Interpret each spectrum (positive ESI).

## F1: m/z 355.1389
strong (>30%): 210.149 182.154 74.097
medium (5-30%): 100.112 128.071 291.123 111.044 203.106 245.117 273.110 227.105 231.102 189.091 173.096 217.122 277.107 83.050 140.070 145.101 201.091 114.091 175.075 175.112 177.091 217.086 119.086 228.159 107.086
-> The ion is C17H23O8+. This scan alone may not settle the call. RT = 233 s

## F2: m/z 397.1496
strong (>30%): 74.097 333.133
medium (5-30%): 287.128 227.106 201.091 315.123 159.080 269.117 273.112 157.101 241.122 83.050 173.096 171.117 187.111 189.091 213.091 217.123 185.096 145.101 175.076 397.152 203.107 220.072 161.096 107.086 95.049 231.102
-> Likely formula C19H24O9 ([M+H]+, ion C19H25O9+). Estimated probability 0.90. RT = 235 s.
Annotated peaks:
m/z 83.050 C5H7O+
m/z 95.049 C6H7O+
m/z 107.086 C8H11+
m/z 145.101 C11H13+
m/z 157.101 C12H13+
m/z 159.080 C11H11O+
m/z 161.096 C11H13O+
m/z 171.117 C13H15+
m/z 173.096 C12H13O+
m/z 175.076 C11H11O2+
m/z 185.096 C13H13O+
m/z 187.111 C13H15O+
m/z 189.091 C12H13O2+
m/z 201.091 C13H13O2+
m/z 203.107 C13H15O2+
m/z 217.123 C14H17O2+
m/z 231.102 C14H15O3+
m/z 241.122 C16H17O2+
m/z 273.112 C16H17O4+
m/z 287.128 C17H19O4+
m/z 315.123 C18H19O5+ (loss of CH6O4)
m/z 397.152 precursor

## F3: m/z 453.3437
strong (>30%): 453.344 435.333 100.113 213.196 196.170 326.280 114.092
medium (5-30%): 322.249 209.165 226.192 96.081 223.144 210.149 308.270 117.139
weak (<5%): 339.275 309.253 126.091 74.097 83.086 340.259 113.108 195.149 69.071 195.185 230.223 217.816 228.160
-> Likely formula C24H44N4O4 ([M+H]+, ion C24H45N4O4+). Likely class: Lactams. Estimated probability 0.99. RT = 239 s.
Ranked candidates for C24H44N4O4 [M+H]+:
0.09 O=C1CCCCCNC(=O)CCCCCNC(=O)CCCCC(=O)NCCCCCCN1 (in silico)
0.08 O=C1CCCCC(=O)NCCCCCCNC(=O)CCCCC(=O)NCCCCCCN1
0.06 O=C1CCCCCNC(=O)CCCCCNC(=O)CCCCCNC(=O)CCCCCN1
0.77 not listed
Annotated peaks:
m/z 69.071 C5H9+
m/z 74.097 C4H12N+
m/z 83.086 C6H11+
m/z 96.081 C6H10N+
m/z 100.113 C6H14N+
m/z 113.108 C6H13N2+
m/z 114.092 C6H12NO+
m/z 117.139 C6H17N2+
m/z 126.091 C7H12NO+
m/z 195.149 C11H19N2O+
m/z 196.170 C12H22NO+
m/z 209.165 C12H21N2O+
m/z 210.149 C12H20NO2+
m/z 213.196 C12H25N2O+
m/z 223.144 C12H19N2O2+
m/z 226.192 C12H24N3O+
m/z 228.160 C12H22NO3+
m/z 230.223 C12H28N3O+
m/z 308.270 C18H34N3O+
m/z 453.344 precursor

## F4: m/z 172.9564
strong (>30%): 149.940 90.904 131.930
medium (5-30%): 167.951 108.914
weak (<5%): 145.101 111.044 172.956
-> Likely inorganic or metal-containing ion. Estimated probability 0.80. RT = 240 s

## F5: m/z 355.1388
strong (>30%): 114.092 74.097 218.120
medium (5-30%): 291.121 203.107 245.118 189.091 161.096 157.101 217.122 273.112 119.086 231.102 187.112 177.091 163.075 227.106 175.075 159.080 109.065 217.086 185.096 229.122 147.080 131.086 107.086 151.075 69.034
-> Likely formula C17H22O8 ([M+H]+, ion C17H23O8+). Estimated probability 0.76. RT = 245 s.
Annotated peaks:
m/z 69.034 C4H5O+
m/z 107.086 C8H11+
m/z 109.065 C7H9O+
m/z 119.086 C9H11+
m/z 131.086 C10H11+
m/z 147.080 C10H11O+
m/z 151.075 C9H11O2+
m/z 157.101 C12H13+
m/z 159.080 C11H11O+
m/z 161.096 C11H13O+
m/z 163.075 C10H11O2+
m/z 175.075 C11H11O2+
m/z 177.091 C11H13O2+
m/z 185.096 C13H13O+
m/z 187.112 C13H15O+
m/z 189.091 C12H13O2+
m/z 203.107 C13H15O2+
m/z 217.086 C13H13O3+
m/z 217.122 C14H17O2+
m/z 227.106 C15H15O2+
m/z 229.122 C15H17O2+
m/z 231.102 C14H15O3+
m/z 245.118 C15H17O3+

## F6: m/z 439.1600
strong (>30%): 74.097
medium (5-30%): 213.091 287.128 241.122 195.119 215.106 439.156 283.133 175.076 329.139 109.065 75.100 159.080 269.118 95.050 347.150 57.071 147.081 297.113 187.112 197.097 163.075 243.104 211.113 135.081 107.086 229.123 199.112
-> Best ion formula, uncertain: C21H27O10+. Estimated probability 0.60. RT = 245 s.
Annotated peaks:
m/z 57.071 C4H9+
m/z 95.050 C6H7O+
m/z 107.086 C8H11+
m/z 109.065 C7H9O+
m/z 135.081 C9H11O+
m/z 147.081 C10H11O+
m/z 159.080 C11H11O+
m/z 163.075 C10H11O2+
m/z 175.076 C11H11O2+
m/z 187.112 C13H15O+
m/z 197.097 C14H13O+
m/z 199.112 C14H15O+
m/z 211.113 C15H15O+
m/z 213.091 C14H13O2+
m/z 229.123 C15H17O2+
m/z 241.122 C16H17O2+
m/z 269.118 C17H17O3+
m/z 297.113 C18H17O4+
m/z 329.139 C19H21O5+
m/z 347.150 C19H23O6+ (loss of C2H4O4)

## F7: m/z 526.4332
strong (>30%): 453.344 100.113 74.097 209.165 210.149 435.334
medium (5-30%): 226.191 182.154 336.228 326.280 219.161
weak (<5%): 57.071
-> Fragments with one fitting formula: 100.113 C6H14N+, 74.097 C4H12N+. Formula: undetermined. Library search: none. RT = 246 s

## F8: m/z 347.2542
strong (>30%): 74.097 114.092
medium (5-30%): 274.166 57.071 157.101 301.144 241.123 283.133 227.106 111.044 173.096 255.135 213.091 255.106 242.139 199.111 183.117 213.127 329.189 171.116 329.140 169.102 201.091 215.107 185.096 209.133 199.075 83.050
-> Likely formula C17H31NO5 ([M+NH4]+, ion C17H35N2O5+). This scan alone may not settle the call. Estimated probability 0.81. RT = 246 s.
Annotated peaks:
m/z 57.071 C4H9+
m/z 74.097 C4H12N+
m/z 83.050 C5H7O+
m/z 111.044 C6H7O2+
m/z 114.092 C6H12NO+
m/z 157.101 C12H13+
m/z 169.102 C13H13+
m/z 173.096 C12H13O+
m/z 183.117 C14H15+
m/z 185.096 C13H13O+
m/z 274.166 C13H24NO5+ (loss of C4H11N)

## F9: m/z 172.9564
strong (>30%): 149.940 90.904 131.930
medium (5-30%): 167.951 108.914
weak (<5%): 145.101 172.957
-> Likely inorganic or metal-containing ion. Estimated probability 0.80. RT = 246 s

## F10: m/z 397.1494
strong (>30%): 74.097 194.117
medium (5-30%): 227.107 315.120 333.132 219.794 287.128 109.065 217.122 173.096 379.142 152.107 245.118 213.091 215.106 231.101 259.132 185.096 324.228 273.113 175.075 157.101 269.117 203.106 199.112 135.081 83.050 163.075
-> Likely formula C19H24O9 ([M+H]+, ion C19H25O9+). This scan alone may not settle the call. Estimated probability 0.91. RT = 248 s.
Annotated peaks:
m/z 83.050 C5H7O+
m/z 109.065 C7H9O+
m/z 135.081 C9H11O+
m/z 157.101 C12H13+
m/z 163.075 C10H11O2+
m/z 173.096 C12H13O+
m/z 175.075 C11H11O2+
m/z 185.096 C13H13O+
m/z 199.112 C14H15O+
m/z 203.106 C13H15O2+
m/z 213.091 C14H13O2+
m/z 217.122 C14H17O2+
m/z 227.107 C15H15O2+
m/z 245.118 C15H17O3+
m/z 269.117 C17H17O3+
m/z 273.113 C16H17O4+
m/z 287.128 C17H19O4+

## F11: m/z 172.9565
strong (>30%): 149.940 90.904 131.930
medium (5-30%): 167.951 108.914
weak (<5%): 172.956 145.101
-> Likely inorganic or metal-containing ion. Estimated probability 0.80. RT = 252 s

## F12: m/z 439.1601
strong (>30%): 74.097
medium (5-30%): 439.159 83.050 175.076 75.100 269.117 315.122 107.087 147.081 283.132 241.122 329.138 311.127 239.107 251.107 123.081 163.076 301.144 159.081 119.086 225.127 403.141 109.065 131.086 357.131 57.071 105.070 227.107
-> Best ion formula, uncertain: C21H27O10+. RT = 253 s

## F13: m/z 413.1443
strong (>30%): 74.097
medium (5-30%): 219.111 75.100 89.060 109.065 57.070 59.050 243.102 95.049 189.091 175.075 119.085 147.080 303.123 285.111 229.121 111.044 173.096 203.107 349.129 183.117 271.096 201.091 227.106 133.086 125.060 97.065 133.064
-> The ion is C19H25O10+. This scan alone may not settle the call. RT = 254 s

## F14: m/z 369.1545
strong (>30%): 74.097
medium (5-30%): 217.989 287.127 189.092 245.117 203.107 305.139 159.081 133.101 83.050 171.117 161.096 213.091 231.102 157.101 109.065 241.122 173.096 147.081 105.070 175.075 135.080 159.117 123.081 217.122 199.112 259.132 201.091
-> Likely formula C18H24O8 ([M+H]+, ion C18H25O8+). Estimated probability 0.82. RT = 254 s.
Annotated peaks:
m/z 83.050 C5H7O+
m/z 105.070 C8H9+
m/z 109.065 C7H9O+
m/z 123.081 C8H11O+
m/z 133.101 C10H13+
m/z 135.080 C9H11O+
m/z 147.081 C10H11O+
m/z 157.101 C12H13+
m/z 159.081 C11H11O+
m/z 159.117 C12H15+
m/z 161.096 C11H13O+
m/z 171.117 C13H15+
m/z 173.096 C12H13O+
m/z 175.075 C11H11O2+
m/z 189.092 C12H13O2+
m/z 199.112 C14H15O+
m/z 201.091 C13H13O2+
m/z 203.107 C13H15O2+
m/z 231.102 C14H15O3+
m/z 241.122 C16H17O2+
m/z 305.139 C17H21O5+ (loss of CH2O2 + H2O)

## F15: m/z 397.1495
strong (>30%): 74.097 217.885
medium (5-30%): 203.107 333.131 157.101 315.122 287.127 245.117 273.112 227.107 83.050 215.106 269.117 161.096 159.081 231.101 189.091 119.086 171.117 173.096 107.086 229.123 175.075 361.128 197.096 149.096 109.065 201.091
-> Likely formula C19H24O9 ([M+H]+, ion C19H25O9+). Estimated probability 0.88. RT = 256 s.
Annotated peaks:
m/z 83.050 C5H7O+
m/z 107.086 C8H11+
m/z 109.065 C7H9O+
m/z 119.086 C9H11+
m/z 149.096 C10H13O+
m/z 157.101 C12H13+
m/z 159.081 C11H11O+
m/z 161.096 C11H13O+
m/z 171.117 C13H15+
m/z 173.096 C12H13O+
m/z 175.075 C11H11O2+
m/z 189.091 C12H13O2+
m/z 197.096 C14H13O+
m/z 201.091 C13H13O2+
m/z 203.107 C13H15O2+
m/z 227.107 C15H15O2+
m/z 229.123 C15H17O2+
m/z 231.101 C14H15O3+
m/z 245.117 C15H17O3+

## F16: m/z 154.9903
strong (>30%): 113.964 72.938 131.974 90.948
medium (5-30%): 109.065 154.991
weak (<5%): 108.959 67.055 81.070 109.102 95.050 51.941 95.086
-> Likely inorganic or metal-containing ion. Estimated probability 0.80. RT = 258 s

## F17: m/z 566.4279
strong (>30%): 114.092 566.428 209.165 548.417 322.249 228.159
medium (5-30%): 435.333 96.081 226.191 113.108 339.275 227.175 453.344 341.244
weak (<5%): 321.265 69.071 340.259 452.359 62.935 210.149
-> [M+H]+ of C30H55N5O5; best candidate, uncertain: O=C1CCCCCNC(=O)CCCCCNC(=O)CCCCCNC(=O)CCCCCNC(=O)CCCCCN1. Estimated probability 0.58. RT = 259 s.
Ranked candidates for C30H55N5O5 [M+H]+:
0.58 O=C1CCCCCNC(=O)CCCCCNC(=O)CCCCCNC(=O)CCCCCNC(=O)CCCCCN1
0.42 not listed
Annotated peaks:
m/z 69.071 C5H9+
m/z 96.081 C6H10N+
m/z 113.108 C6H13N2+
m/z 114.092 C6H12NO+
m/z 209.165 C12H21N2O+
m/z 226.191 C12H24N3O+
m/z 227.175 C12H23N2O2+
m/z 228.159 C12H22NO3+
m/z 321.265 C17H37O5+
m/z 341.244 C18H33N2O4+
m/z 453.344 C24H45N4O4+
m/z 548.417 C30H54N5O4+ (loss of H2O)
m/z 566.428 precursor

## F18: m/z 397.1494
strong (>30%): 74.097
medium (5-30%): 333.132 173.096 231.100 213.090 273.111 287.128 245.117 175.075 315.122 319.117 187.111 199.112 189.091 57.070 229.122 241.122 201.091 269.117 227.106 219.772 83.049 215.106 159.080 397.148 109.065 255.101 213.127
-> Likely formula C19H24O9 ([M+H]+, ion C19H25O9+). RT = 261 s

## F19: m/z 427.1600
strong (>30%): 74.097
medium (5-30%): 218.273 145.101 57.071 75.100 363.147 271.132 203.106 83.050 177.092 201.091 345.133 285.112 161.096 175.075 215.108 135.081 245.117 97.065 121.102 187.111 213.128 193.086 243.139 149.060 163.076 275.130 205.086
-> The ion is C20H27O10+. Another ion of the same compound would help confirm this. Much of the strong signal is not assigned to this ion. RT = 262 s

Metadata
Source given for the study: environmental samples
Instrument: Q Exactive
Study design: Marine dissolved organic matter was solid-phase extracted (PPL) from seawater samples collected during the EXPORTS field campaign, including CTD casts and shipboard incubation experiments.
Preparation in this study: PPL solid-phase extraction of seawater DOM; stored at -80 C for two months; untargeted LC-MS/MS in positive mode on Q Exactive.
Setting: shipboard incubation experiment
Method: LC-MS/MS positive mode, Q Exactive
Material: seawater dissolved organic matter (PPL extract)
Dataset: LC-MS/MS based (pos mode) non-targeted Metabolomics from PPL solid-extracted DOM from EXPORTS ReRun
Tags: dom, EXPORTS, Marine Metabolomics
